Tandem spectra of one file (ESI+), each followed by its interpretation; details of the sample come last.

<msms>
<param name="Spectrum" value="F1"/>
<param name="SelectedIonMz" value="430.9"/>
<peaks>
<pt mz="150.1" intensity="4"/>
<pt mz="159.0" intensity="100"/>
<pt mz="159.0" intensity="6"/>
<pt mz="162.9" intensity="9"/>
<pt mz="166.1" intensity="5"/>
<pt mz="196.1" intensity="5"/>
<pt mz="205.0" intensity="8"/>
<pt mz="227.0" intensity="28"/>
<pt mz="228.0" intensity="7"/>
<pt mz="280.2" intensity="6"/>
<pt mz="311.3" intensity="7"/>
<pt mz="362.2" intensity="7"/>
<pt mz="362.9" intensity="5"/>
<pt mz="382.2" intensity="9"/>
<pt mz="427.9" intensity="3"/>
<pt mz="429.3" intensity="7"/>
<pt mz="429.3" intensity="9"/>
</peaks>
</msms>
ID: Likely inorganic or metal-containing ion. This scan alone may not settle the call. Observed at 12.0 min.

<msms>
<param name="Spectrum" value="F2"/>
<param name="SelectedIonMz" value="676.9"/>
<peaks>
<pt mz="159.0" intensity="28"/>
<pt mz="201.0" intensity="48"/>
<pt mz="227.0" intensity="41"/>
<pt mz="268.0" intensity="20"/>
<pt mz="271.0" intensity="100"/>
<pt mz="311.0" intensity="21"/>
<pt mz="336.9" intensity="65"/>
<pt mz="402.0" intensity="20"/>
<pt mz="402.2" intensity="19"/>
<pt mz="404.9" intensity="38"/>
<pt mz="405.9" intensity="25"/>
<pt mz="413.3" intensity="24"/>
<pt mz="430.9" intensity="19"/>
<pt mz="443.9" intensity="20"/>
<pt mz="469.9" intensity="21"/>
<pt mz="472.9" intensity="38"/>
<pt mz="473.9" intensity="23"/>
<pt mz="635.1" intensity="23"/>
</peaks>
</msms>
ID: Likely inorganic or metal-containing ion. Observed at 12.7 min.

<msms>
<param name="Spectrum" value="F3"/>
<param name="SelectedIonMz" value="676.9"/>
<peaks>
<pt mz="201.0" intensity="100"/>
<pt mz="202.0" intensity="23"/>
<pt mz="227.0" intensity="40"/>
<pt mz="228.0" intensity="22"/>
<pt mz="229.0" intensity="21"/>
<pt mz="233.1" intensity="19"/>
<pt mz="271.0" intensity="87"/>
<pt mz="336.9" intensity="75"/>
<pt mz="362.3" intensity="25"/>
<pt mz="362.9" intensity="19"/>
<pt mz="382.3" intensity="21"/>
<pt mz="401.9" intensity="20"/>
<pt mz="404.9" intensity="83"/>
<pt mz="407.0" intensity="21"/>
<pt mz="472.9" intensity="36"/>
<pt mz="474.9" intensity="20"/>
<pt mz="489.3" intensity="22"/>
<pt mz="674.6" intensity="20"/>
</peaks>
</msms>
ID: Likely inorganic or metal-containing ion. Observed at 11.9 min.

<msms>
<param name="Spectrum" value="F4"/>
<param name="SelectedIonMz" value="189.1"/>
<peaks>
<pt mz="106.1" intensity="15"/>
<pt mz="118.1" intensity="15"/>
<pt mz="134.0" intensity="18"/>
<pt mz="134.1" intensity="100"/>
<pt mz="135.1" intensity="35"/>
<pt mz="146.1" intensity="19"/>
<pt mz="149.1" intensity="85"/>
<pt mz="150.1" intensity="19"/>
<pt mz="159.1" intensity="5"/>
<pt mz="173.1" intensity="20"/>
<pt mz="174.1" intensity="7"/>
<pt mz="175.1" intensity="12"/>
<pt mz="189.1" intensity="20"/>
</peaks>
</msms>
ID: C12H17N2+; most likely C12H16N2 as [M+H]+. No structure assigned. Observed at 12.7 min.

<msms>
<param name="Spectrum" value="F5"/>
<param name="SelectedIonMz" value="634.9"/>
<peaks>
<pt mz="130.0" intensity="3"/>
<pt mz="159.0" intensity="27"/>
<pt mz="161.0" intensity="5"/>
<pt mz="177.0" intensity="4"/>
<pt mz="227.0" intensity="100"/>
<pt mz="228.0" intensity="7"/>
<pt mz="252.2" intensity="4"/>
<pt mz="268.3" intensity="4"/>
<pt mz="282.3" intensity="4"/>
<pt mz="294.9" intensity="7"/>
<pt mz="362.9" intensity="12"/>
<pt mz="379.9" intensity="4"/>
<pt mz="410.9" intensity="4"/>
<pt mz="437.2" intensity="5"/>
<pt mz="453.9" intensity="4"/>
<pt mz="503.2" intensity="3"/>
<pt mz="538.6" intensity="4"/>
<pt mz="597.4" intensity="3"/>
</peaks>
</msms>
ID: Likely inorganic or metal-containing ion. Observed at 11.9 min.

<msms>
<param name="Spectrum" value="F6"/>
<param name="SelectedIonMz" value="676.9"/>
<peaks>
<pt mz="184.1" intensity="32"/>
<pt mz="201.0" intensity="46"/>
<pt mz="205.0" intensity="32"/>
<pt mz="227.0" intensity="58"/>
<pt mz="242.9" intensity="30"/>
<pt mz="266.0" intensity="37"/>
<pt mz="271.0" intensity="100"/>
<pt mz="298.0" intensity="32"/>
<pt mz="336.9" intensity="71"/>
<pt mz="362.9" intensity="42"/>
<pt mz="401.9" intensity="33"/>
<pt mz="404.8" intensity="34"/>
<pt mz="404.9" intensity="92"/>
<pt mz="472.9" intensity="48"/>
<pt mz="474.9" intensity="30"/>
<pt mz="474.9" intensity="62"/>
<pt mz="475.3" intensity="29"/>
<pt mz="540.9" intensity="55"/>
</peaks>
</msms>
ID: Likely inorganic or metal-containing ion. Observed at 11.9 min.

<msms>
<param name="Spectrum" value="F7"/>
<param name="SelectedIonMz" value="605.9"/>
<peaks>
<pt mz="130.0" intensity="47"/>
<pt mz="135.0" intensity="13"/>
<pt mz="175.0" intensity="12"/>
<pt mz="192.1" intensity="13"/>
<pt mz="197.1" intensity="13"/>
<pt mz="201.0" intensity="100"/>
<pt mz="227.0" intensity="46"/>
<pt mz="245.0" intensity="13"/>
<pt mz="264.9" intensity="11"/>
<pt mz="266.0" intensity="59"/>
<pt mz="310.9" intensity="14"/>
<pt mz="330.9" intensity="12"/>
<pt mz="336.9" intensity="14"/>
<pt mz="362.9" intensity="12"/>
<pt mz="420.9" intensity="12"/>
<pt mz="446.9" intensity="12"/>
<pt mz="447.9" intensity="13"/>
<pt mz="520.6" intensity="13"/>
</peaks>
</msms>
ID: Likely inorganic or metal-containing ion. Observed at 12.2 min.

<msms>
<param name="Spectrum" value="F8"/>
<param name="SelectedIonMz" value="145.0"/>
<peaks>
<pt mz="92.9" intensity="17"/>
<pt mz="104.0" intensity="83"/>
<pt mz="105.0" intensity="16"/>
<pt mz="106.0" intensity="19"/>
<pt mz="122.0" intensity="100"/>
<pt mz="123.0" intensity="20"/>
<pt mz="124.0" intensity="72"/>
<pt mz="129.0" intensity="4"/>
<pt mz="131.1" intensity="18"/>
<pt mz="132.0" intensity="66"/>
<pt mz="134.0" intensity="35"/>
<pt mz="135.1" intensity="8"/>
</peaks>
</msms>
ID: Likely inorganic or metal-containing ion. Observed at 12.8 min.

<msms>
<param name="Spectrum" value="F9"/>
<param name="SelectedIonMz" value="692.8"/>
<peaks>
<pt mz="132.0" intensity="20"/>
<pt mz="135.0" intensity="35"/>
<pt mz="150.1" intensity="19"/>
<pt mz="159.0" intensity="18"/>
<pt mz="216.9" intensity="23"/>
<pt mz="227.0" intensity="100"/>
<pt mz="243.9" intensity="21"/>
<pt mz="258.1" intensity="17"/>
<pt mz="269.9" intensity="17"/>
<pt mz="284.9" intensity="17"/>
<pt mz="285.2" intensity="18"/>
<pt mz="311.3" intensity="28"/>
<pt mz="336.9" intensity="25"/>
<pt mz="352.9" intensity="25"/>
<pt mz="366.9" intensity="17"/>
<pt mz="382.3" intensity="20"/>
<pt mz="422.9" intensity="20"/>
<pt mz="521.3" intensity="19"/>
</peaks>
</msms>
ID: Likely inorganic or metal-containing ion. Observed at 12.4 min.

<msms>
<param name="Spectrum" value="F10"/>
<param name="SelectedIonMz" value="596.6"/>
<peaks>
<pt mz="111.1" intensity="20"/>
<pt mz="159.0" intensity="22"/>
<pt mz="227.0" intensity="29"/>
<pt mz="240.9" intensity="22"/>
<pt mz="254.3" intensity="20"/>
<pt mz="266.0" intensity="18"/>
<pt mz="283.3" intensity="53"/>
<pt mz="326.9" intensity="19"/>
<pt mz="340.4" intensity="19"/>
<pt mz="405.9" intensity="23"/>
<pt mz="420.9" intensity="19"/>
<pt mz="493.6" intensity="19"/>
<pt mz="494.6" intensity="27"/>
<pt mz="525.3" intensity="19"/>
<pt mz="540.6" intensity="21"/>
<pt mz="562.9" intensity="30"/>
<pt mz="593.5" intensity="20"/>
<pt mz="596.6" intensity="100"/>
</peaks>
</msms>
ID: Likely inorganic or metal-containing ion. Observed at 12.5 min.

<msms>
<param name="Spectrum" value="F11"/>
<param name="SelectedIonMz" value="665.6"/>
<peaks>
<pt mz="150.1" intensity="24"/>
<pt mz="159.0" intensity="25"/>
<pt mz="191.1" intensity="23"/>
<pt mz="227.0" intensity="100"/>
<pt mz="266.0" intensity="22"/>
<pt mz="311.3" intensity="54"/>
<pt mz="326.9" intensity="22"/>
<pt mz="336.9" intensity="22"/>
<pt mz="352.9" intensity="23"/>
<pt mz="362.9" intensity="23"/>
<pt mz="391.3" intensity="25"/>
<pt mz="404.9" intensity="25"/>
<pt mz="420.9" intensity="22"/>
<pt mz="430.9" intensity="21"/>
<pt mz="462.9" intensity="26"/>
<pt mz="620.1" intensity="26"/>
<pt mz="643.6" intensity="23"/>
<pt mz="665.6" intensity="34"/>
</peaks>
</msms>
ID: Likely inorganic or metal-containing ion. Observed at 12.2 min.

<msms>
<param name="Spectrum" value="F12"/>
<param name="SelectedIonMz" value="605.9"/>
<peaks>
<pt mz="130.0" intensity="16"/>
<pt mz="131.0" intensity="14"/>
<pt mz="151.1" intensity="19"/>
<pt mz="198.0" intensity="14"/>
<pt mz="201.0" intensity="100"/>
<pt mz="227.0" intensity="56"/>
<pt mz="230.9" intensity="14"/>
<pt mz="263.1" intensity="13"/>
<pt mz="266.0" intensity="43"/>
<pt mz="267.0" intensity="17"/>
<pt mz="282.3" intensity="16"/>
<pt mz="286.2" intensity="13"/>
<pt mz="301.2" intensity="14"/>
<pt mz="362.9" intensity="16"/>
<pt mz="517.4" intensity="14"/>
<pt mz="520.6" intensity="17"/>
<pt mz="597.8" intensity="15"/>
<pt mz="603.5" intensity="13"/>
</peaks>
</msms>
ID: Likely inorganic or metal-containing ion. Observed at 12.7 min.

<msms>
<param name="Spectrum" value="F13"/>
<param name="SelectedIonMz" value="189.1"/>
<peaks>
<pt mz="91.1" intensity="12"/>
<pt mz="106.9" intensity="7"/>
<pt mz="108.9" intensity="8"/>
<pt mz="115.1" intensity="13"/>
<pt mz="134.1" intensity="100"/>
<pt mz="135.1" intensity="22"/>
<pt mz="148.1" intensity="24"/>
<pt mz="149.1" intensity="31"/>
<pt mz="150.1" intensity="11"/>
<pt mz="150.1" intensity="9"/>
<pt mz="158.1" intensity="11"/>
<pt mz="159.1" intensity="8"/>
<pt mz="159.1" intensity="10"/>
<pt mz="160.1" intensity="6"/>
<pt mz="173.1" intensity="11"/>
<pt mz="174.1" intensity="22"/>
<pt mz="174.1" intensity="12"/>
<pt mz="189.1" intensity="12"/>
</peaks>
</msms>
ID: C12H17N2+; most likely C12H16N2 as [M+H]+. No structure assigned. Observed at 12.1 min.

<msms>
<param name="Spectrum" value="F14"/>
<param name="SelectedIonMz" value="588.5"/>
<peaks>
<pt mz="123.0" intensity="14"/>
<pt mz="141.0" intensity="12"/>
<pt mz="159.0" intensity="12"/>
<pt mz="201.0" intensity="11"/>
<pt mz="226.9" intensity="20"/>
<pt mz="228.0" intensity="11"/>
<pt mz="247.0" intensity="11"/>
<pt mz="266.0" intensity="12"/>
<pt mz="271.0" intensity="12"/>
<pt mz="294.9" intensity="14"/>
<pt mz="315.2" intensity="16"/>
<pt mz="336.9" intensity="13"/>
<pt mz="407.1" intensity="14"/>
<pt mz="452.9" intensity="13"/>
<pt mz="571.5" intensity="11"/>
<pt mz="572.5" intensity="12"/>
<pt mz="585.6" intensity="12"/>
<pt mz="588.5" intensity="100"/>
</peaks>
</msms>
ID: Likely inorganic or metal-containing ion. Observed at 12.0 min.

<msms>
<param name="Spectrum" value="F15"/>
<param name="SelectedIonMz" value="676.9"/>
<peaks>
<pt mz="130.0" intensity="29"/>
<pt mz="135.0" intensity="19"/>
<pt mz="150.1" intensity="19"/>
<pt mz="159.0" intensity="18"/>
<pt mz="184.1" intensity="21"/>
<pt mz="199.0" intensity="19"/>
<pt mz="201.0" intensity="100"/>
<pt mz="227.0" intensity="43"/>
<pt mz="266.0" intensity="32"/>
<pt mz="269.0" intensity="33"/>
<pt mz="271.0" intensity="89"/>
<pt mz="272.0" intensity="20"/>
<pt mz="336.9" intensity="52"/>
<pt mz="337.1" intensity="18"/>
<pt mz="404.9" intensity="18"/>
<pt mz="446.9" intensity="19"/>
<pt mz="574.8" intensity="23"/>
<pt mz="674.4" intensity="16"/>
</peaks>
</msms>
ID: Likely inorganic or metal-containing ion. Observed at 12.6 min.

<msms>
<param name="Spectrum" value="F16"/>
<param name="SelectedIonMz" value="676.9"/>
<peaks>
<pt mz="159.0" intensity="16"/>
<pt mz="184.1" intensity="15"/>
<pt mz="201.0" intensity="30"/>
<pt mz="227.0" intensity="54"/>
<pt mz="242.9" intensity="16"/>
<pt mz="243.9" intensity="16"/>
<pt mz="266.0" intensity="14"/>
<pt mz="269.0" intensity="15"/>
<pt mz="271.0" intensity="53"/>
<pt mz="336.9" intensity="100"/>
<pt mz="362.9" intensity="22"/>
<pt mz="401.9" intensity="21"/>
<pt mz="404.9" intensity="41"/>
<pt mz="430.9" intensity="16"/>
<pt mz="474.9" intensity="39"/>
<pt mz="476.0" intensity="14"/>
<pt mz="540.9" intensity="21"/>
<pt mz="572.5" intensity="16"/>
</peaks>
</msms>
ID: Likely inorganic or metal-containing ion. Observed at 12.2 min.

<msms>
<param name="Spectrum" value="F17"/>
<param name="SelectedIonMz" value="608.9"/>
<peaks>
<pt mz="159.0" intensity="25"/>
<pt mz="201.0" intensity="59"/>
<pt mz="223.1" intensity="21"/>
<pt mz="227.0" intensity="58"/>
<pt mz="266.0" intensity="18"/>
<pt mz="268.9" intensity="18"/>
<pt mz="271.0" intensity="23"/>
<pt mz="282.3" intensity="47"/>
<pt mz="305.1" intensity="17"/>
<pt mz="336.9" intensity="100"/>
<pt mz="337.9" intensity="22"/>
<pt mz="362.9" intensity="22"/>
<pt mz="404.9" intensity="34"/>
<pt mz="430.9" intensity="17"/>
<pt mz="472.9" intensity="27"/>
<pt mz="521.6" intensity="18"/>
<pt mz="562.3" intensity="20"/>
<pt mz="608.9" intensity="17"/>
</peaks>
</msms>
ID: Likely inorganic or metal-containing ion. Observed at 12.0 min.

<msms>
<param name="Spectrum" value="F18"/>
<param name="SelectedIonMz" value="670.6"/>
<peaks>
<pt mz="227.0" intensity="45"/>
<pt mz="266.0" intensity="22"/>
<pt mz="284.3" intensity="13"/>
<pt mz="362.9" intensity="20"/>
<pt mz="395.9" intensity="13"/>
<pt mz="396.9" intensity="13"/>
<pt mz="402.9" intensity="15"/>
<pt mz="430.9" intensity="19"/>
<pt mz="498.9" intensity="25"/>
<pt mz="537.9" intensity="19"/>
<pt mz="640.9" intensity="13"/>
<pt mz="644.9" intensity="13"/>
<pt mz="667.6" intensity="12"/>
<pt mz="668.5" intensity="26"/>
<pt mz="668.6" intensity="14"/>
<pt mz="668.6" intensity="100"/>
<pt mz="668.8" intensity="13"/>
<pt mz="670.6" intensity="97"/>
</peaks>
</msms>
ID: Likely inorganic or metal-containing ion. Observed at 12.5 min.

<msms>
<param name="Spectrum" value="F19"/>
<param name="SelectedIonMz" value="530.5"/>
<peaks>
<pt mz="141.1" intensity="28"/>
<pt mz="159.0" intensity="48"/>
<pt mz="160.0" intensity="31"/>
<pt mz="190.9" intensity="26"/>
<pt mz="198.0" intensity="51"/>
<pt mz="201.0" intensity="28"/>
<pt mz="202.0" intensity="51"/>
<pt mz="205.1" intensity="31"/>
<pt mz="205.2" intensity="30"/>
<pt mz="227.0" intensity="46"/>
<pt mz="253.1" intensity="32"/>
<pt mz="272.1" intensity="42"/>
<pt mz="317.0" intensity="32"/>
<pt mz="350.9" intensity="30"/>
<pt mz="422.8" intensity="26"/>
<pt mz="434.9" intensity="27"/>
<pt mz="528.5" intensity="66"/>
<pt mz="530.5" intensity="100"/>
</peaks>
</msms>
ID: Likely inorganic or metal-containing ion. Observed at 12.5 min.

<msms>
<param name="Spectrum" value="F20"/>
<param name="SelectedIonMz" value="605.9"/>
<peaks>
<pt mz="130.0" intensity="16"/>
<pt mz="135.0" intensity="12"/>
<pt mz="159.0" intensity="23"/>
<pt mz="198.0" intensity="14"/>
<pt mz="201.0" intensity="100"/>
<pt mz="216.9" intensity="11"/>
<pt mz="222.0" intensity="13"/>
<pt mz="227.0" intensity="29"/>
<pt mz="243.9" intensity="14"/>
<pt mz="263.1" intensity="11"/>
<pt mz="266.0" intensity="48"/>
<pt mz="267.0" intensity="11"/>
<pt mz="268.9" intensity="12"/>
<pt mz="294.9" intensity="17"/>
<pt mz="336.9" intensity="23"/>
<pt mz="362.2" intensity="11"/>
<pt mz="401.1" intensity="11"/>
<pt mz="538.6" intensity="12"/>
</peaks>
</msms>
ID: Likely inorganic or metal-containing ion. Observed at 12.4 min.

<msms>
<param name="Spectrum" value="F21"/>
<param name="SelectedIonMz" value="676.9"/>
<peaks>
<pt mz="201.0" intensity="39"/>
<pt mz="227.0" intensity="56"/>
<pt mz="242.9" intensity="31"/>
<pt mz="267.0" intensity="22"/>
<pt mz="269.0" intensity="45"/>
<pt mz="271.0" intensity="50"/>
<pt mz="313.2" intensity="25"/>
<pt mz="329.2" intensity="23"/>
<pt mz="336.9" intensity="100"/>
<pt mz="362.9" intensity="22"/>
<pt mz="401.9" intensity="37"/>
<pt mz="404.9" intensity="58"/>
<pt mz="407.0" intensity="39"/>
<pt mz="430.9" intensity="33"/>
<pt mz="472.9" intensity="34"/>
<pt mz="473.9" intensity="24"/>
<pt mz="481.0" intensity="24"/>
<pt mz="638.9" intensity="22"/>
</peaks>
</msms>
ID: Likely inorganic or metal-containing ion. Observed at 12.2 min.

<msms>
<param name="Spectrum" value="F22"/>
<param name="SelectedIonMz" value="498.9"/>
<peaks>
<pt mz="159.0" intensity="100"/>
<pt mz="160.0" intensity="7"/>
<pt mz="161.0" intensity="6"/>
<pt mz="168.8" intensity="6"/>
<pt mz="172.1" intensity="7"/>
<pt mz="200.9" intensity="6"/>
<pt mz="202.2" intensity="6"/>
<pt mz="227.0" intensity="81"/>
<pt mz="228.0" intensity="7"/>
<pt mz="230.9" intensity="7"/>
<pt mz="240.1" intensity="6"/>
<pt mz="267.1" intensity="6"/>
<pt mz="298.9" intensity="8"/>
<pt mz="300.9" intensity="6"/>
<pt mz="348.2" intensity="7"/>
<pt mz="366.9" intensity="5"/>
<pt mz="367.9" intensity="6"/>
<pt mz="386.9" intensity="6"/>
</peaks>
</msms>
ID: Likely inorganic or metal-containing ion. Observed at 12.6 min.

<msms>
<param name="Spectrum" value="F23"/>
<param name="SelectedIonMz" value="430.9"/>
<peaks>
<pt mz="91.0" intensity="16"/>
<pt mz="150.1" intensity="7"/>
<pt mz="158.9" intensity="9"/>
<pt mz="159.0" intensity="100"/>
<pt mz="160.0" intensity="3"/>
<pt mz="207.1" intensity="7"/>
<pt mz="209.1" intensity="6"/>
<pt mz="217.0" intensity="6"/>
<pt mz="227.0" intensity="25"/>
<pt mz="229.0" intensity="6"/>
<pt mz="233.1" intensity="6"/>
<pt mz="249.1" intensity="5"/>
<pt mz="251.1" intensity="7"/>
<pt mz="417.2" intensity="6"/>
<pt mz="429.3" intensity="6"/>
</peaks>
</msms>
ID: Likely inorganic or metal-containing ion. Observed at 12.6 min.

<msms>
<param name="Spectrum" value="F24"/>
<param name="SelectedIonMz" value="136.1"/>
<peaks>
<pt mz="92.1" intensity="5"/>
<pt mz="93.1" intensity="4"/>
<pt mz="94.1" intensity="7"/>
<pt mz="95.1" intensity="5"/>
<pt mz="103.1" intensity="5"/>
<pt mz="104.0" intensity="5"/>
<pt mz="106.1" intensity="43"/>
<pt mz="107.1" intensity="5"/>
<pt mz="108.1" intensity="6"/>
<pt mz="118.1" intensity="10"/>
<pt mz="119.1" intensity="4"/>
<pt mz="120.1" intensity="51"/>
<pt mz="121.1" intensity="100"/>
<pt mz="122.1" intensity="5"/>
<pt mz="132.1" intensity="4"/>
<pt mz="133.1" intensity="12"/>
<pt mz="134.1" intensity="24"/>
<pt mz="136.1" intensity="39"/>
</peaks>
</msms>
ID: Ion formula C9H14N+; adduct and structure open. Likely class: Pyridines and derivatives. This scan alone may not settle the call. Observed at 12.5 min.

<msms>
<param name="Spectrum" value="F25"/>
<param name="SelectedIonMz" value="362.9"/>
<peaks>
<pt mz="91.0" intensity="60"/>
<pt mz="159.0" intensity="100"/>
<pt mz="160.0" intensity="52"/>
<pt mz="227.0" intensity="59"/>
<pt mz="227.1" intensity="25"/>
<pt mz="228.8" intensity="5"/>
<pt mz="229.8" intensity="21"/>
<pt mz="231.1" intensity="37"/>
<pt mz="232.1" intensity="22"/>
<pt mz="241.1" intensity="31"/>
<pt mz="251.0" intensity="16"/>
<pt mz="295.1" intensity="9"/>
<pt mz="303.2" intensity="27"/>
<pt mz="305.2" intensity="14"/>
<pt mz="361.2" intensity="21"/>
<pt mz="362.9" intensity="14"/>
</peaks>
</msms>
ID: Likely inorganic or metal-containing ion. This scan alone may not settle the call. Observed at 12.0 min.

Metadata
Organism or sample type: Homo sapiens
Acquired on: maXis
Method: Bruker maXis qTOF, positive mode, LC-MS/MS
Extract: ethyl acetate then methanol
Material: sputum
Clinical group: cystic fibrosis
Study: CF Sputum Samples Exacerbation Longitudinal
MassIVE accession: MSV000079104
